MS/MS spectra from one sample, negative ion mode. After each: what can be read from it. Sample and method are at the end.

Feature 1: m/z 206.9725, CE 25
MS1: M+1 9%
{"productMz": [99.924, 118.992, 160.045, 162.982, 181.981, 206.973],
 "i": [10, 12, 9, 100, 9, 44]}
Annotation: Reads as inorganic or metal-containing ion. RT = 163 s

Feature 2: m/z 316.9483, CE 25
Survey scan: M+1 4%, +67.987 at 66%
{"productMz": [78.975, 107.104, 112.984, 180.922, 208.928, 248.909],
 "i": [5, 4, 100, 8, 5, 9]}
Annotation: Reads as inorganic or metal-containing ion. RT = 165 s

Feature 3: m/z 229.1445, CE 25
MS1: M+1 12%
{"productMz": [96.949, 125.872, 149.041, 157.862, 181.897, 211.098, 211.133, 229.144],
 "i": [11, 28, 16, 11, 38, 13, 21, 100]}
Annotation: Ion formula C12H21O4-; adduct and structure open. RT = 162 s

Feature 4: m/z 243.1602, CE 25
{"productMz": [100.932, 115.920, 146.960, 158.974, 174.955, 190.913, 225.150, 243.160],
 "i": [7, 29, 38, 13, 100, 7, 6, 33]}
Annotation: Ion formula probably C13H23O4-. Much of the strong signal is not assigned to this ion. The spectrum may be mixed. RT = 165 s

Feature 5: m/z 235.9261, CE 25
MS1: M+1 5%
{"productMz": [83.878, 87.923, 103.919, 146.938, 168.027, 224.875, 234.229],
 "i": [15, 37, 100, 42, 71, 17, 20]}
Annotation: Reads as inorganic or metal-containing ion. RT = 165 s

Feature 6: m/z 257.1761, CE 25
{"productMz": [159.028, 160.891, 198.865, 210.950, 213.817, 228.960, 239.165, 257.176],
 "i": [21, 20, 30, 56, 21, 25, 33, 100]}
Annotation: Reads as inorganic or metal-containing ion. The spectrum may be mixed. RT = 166 s

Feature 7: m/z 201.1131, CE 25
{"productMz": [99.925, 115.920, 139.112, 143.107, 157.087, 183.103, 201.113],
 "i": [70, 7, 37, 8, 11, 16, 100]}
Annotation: Ion formula probably C10H17O4-. This spectrum alone may not be enough to confirm it. The spectrum may be mixed. RT = 163 s

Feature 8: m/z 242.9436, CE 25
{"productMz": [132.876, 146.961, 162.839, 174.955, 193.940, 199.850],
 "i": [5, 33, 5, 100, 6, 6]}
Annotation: Reads as inorganic or metal-containing ion. The spectrum may be mixed. RT = 161 s

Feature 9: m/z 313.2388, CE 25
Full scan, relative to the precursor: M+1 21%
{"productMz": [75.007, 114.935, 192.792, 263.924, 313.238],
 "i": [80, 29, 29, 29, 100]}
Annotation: Ion formula probably C18H33O4-. A better scan would help confirm this. Much of the strong signal is not assigned to this ion. RT = 164 s

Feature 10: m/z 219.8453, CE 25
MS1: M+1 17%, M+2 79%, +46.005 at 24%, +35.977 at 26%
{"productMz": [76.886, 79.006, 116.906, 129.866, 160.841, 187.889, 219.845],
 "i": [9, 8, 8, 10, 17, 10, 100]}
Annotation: Reads as inorganic or metal-containing ion. RT = 160 s

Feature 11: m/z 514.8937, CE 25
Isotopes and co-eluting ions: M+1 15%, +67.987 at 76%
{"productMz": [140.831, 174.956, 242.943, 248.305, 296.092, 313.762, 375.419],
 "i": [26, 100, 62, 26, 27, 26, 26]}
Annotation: Reads as inorganic or metal-containing ion. RT = 166 s

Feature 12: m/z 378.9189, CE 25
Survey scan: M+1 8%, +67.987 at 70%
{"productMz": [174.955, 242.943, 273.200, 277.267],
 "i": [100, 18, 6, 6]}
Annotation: Reads as inorganic or metal-containing ion. RT = 167 s

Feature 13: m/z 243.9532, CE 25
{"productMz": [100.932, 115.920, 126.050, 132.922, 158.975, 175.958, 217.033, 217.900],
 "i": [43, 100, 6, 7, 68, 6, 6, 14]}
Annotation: Reads as inorganic or metal-containing ion. RT = 166 s

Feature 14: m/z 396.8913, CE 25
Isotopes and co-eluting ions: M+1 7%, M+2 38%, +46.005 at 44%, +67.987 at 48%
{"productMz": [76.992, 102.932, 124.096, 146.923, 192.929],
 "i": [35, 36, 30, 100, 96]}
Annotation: Reads as inorganic or metal-containing ion. RT = 164 s

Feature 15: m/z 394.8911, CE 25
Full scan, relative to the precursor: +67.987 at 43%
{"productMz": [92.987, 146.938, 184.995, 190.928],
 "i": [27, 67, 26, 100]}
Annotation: Reads as inorganic or metal-containing ion. RT = 165 s

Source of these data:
Mass spectrometer: Thermo Q Exactive Orbitrap
This injection: method: negative ion mode; run type: pooled QC; chromatography: Reversed phase; ACQUITY UPLC CSH C18 (150 x 2.1mm,1.7um); material: Renal cancer cells (RCC4); sample source: Renal cancer cells (RCC4) Factor Value[Ion
Data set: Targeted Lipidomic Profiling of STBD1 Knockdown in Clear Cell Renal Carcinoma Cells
